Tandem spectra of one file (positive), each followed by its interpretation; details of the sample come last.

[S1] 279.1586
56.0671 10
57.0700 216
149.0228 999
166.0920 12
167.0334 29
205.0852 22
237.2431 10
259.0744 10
[M+H]+ of C16H22O4; a weak lead is Dibutyl phthalate, CCCCOC(=O)c1ccccc1C(=O)OCCCC or something close to it. Estimated probability 0.55.
Annotated peaks: 57.0700 C4H9+; 149.0228 C8H5O3+
Chance of each structure for C16H22O4 [M+H]+: Dibutyl phthalate, CCCCOC(=O)c1ccccc1C(=O)OCCCC, p=55%; Diisobutyl phthalate, CC(C)COC(=O)c1ccccc1C(=O)OCC(C)C, p=11%; something else, p=34%

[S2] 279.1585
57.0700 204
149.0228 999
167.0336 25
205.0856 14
[M+H]+ of C16H22O4; a weak lead is Dibutyl phthalate, CCCCOC(=O)c1ccccc1C(=O)OCCCC or something close to it. Estimated probability 0.55.
Annotated peaks: 57.0700 C4H9+; 149.0228 C8H5O3+
Chance of each structure for C16H22O4 [M+H]+: Dibutyl phthalate, CCCCOC(=O)c1ccccc1C(=O)OCCCC, p=55%; Diisobutyl phthalate, CC(C)COC(=O)c1ccccc1C(=O)OCC(C)C, p=11%; something else, p=34%

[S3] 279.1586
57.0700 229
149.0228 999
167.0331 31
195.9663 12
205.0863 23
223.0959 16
[M+H]+ of C16H22O4; a weak lead is Dibutyl phthalate, CCCCOC(=O)c1ccccc1C(=O)OCCCC or something close to it. Likely class: Benzene and substituted derivatives. Estimated probability 0.55.
Annotated peaks: 57.0700 C4H9+; 149.0228 C8H5O3+
Chance of each structure for C16H22O4 [M+H]+: Dibutyl phthalate, CCCCOC(=O)c1ccccc1C(=O)OCCCC, p=55%; Diisobutyl phthalate, CC(C)COC(=O)c1ccccc1C(=O)OCC(C)C, p=11%; something else, p=34%

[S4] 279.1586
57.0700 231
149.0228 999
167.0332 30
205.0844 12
[M+H]+ of C16H22O4; a weak lead is Dibutyl phthalate, CCCCOC(=O)c1ccccc1C(=O)OCCCC or something close to it. Estimated probability 0.55.
Annotated peaks: 57.0700 C4H9+; 149.0228 C8H5O3+
Chance of each structure for C16H22O4 [M+H]+: Dibutyl phthalate, CCCCOC(=O)c1ccccc1C(=O)OCCCC, p=55%; Diisobutyl phthalate, CC(C)COC(=O)c1ccccc1C(=O)OCC(C)C, p=11%; something else, p=34%

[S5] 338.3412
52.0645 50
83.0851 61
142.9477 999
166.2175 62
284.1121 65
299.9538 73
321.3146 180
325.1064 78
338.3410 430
Ion formula probably C22H44NO+. Some main peaks are unassigned, so the spectrum may be mixed.

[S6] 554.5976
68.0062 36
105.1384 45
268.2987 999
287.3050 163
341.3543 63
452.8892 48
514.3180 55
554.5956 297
Formula candidates: C35H76N3O+ 0.10.

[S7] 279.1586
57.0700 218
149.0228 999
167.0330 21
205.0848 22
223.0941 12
[M+H]+ of C16H22O4; a weak lead is Dibutyl phthalate, CCCCOC(=O)c1ccccc1C(=O)OCCCC or something close to it. Estimated probability 0.52.
Annotated peaks: 57.0700 C4H9+; 149.0228 C8H5O3+
Chance of each structure for C16H22O4 [M+H]+: Dibutyl phthalate, CCCCOC(=O)c1ccccc1C(=O)OCCCC, p=52%; Diisobutyl phthalate, CC(C)COC(=O)c1ccccc1C(=O)OCC(C)C, p=15%; something else, p=33%

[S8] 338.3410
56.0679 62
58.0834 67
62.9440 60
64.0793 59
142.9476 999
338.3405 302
Ion formula probably C22H44NO+. A better scan would help confirm this. Some main peaks are unassigned, so the spectrum may be mixed.

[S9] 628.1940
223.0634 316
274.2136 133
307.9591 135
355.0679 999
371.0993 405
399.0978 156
Reads as siloxane background ion. Estimated probability 0.95.

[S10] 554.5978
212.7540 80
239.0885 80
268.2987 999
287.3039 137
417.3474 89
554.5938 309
Formula candidates: C35H76N3O+ 0.08.

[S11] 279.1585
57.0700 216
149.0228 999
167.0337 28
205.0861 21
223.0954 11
[M+H]+ of C16H22O4; a weak lead is Dibutyl phthalate, CCCCOC(=O)c1ccccc1C(=O)OCCCC or something close to it. Estimated probability 0.55.
Annotated peaks: 57.0700 C4H9+; 149.0228 C8H5O3+
Chance of each structure for C16H22O4 [M+H]+: Dibutyl phthalate, CCCCOC(=O)c1ccccc1C(=O)OCCCC, p=55%; Diisobutyl phthalate, CC(C)COC(=O)c1ccccc1C(=O)OCC(C)C, p=11%; something else, p=34%

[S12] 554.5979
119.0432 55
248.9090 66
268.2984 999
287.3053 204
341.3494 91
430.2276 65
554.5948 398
Formula candidates: C35H76N3O+ 0.11.

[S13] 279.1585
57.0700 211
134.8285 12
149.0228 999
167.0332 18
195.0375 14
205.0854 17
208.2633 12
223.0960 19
[M+H]+ of C16H22O4; a weak lead is Dibutyl phthalate, CCCCOC(=O)c1ccccc1C(=O)OCCCC or something close to it. Estimated probability 0.55.
Annotated peaks: 57.0700 C4H9+; 149.0228 C8H5O3+
Chance of each structure for C16H22O4 [M+H]+: Dibutyl phthalate, CCCCOC(=O)c1ccccc1C(=O)OCCCC, p=55%; Diisobutyl phthalate, CC(C)COC(=O)c1ccccc1C(=O)OCC(C)C, p=11%; something else, p=34%

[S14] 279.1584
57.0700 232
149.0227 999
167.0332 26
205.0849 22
[M+H]+ of C16H22O4; a weak lead is Dibutyl phthalate, CCCCOC(=O)c1ccccc1C(=O)OCCCC or something close to it. Likely class: Benzene and substituted derivatives. Estimated probability 0.55.
Annotated peaks: 57.0700 C4H9+; 149.0227 C8H5O3+
Chance of each structure for C16H22O4 [M+H]+: Dibutyl phthalate, CCCCOC(=O)c1ccccc1C(=O)OCCCC, p=55%; Diisobutyl phthalate, CC(C)COC(=O)c1ccccc1C(=O)OCC(C)C, p=11%; something else, p=34%

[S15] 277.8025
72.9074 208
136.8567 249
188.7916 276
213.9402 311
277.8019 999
Reads as inorganic or metal-containing ion. Estimated probability 0.65.

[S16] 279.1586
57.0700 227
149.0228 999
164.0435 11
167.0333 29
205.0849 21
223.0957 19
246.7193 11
[M+H]+ of C16H22O4; a weak lead is Dibutyl phthalate, CCCCOC(=O)c1ccccc1C(=O)OCCCC or something close to it. Estimated probability 0.55.
Annotated peaks: 57.0700 C4H9+; 149.0228 C8H5O3+
Chance of each structure for C16H22O4 [M+H]+: Dibutyl phthalate, CCCCOC(=O)c1ccccc1C(=O)OCCCC, p=55%; Diisobutyl phthalate, CC(C)COC(=O)c1ccccc1C(=O)OCC(C)C, p=11%; something else, p=34%

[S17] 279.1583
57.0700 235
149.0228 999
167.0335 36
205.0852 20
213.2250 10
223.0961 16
[M+H]+ of C16H22O4; a weak lead is Dibutyl phthalate, CCCCOC(=O)c1ccccc1C(=O)OCCCC or something close to it. Estimated probability 0.55.
Annotated peaks: 57.0700 C4H9+; 149.0228 C8H5O3+
Chance of each structure for C16H22O4 [M+H]+: Dibutyl phthalate, CCCCOC(=O)c1ccccc1C(=O)OCCCC, p=55%; Diisobutyl phthalate, CC(C)COC(=O)c1ccccc1C(=O)OCC(C)C, p=11%; something else, p=34%

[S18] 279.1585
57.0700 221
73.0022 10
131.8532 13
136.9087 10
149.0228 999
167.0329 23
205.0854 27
[M+H]+ of C16H22O4; a weak lead is Dibutyl phthalate, CCCCOC(=O)c1ccccc1C(=O)OCCCC or something close to it. Estimated probability 0.55.
Annotated peaks: 57.0700 C4H9+; 149.0228 C8H5O3+
Chance of each structure for C16H22O4 [M+H]+: Dibutyl phthalate, CCCCOC(=O)c1ccccc1C(=O)OCCCC, p=55%; Diisobutyl phthalate, CC(C)COC(=O)c1ccccc1C(=O)OCC(C)C, p=11%; something else, p=34%

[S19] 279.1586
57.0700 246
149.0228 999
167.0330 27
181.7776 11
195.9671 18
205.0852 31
[M+H]+ of C16H22O4; a weak lead is Dibutyl phthalate, CCCCOC(=O)c1ccccc1C(=O)OCCCC or something close to it. Estimated probability 0.55.
Annotated peaks: 57.0700 C4H9+; 149.0228 C8H5O3+
Chance of each structure for C16H22O4 [M+H]+: Dibutyl phthalate, CCCCOC(=O)c1ccccc1C(=O)OCCCC, p=55%; Diisobutyl phthalate, CC(C)COC(=O)c1ccccc1C(=O)OCC(C)C, p=11%; something else, p=34%

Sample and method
Source: Homo sapiens
Instrument: Thermo Q Exactive Orbitrap
Preparation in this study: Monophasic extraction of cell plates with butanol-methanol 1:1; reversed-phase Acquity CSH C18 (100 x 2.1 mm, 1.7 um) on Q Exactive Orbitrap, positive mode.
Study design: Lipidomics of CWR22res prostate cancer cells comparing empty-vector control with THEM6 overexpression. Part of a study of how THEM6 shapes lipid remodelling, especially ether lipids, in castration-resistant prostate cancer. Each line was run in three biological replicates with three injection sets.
This injection: strain: CWR22res; material: prostate cancer cells; extract: butanol-methanol 1:1; genotype: THEM6 overexpression
Data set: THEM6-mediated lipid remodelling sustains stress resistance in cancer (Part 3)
